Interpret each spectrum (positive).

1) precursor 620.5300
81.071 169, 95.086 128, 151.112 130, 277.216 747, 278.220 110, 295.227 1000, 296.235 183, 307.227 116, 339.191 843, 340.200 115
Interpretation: Small ions: 95.086 C7H11+, 81.071 C6H9+. No formula scored well. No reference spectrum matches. It comes off at 414 s.

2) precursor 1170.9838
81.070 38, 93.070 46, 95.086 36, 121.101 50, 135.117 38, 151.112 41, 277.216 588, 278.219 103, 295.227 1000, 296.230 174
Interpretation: Likely formula C36H64O5 ([2M+NH4]+, ion C72H132NO10+). This ion alone may not settle the call. It comes off at 415 s.
Peak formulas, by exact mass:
  93.070 C7H9+
  121.101 C9H13+
  151.112 C10H15O+
  277.216 C18H29O2+
  295.227 C18H31O3+

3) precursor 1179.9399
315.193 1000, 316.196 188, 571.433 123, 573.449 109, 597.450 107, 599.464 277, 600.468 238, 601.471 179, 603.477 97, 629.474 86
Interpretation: Ion formula probably C72H128N2O8P+. It comes off at 415 s.

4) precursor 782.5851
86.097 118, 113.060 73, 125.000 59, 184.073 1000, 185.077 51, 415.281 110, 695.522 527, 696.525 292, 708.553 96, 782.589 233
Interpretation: Small ions: 113.060 C6H9O2+, 86.097 C5H12N+. No formula scored well. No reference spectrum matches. It comes off at 415 s.

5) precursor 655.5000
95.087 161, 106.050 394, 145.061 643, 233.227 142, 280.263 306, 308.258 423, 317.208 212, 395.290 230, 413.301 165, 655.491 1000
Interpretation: Small ions: 145.061 C5H9N2O3+, 106.050 C3H8NO3+. Candidate ion formulas, none certain: C35H67N4O7+ (score 0.09, explains 91%). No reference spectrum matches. It comes off at 418 s.

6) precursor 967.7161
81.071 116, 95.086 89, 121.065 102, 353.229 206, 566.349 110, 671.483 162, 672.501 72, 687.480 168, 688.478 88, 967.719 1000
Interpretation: Small ions: 95.086 C7H11+. No formula scored well. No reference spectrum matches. It comes off at 419 s.

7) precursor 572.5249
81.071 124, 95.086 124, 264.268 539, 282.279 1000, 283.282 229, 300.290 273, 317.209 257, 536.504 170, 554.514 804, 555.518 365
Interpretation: Tentatively the lipid Cer 34:0;O4 (C34H69NO5, [M+H]+). It comes off at 420 s.
Peak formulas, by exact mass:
  95.086 C7H11+
  264.268 C18H34N+
  282.279 C18H36NO+
  300.290 C18H38NO2+
  536.504 C34H66NO3+ (2 H2O lost)
  554.514 C34H68NO4+ (H2O lost)

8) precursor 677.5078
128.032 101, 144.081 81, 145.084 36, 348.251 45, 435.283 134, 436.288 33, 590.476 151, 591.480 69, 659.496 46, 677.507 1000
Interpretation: Ion formula probably C37H70N2NaO7+. It comes off at 421 s.
Peak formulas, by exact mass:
  128.032 C3H7NNaO3+
  144.081 C10H10N+
  348.251 C19H35NNaO3+
  435.283 C22H40N2NaO5+
  590.476 C34H65NNaO5+ (C3H5NO2 lost)
  659.496 C37H68N2NaO6+ (H2O lost)
  677.507 C37H70N2NaO7+ precursor
Chance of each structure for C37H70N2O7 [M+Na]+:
  CC(C)CCCCCCCCCCCC(=O)OC(CCCCCCCCCCCC(C)C)CC(=O)NCC(=O)NC(CO)C(=O)O, p=0.39
  CCCCCCCCCCCCCCCC(=O)OC(CCCCCCCCCCCCCC)C(=O)NCC(=O)NC(CO)C(=O)O, p=0.05
  NAGlySer 15:0/17:0, CCCCCCCCCCCCCCC(=O)OC(CCCCCCCC)CCCCCCCC(=O)NCC(=O)NC(CO)C(=O)O, p=0.04
  CCCCCCCCCCCC(=O)OC(CCCCCCCCCCC)CCCCCCCC(=O)NCC(=O)NC(CO)C(=O)O, p=0.03
  CCCCCCCCCCCCCC(CCCCCCCC(=O)NCC(=O)NC(CO)C(=O)O)OC(=O)CCCCCCCCC, p=0.03
  other, p=0.46

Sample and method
Organism or sample type: Zea mays
Instrument: Q-Exactive
This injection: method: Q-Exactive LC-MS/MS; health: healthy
Project: 3D-Maize I
MassIVE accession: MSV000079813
